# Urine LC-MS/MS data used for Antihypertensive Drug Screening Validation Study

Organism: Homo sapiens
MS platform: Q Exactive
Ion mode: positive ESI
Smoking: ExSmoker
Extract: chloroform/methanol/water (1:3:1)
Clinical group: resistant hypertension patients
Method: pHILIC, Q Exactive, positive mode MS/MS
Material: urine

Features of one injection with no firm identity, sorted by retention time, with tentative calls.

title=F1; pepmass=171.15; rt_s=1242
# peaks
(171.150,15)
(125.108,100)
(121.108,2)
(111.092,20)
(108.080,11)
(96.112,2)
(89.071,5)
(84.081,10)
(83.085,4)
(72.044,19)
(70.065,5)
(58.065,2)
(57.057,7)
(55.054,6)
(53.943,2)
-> By mass alone: 125.108 C7H13N2+, 111.092 C6H11N2+, 89.071 C3H9N2O+, 84.081 C5H10N+, 72.044 C3H6NO+, 55.054 C4H7+. No formula scored well. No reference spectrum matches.

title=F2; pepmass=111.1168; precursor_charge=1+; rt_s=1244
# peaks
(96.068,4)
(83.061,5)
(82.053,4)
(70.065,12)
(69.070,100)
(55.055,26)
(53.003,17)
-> By mass alone: 69.070 C5H9+, 55.055 C4H7+. No formula scored well. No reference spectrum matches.

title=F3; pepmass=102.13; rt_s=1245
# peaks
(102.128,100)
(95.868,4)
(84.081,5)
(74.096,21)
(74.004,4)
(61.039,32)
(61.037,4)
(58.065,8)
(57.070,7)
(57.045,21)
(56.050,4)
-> By mass alone: 58.065 C3H8N+. No formula scored well. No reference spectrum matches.
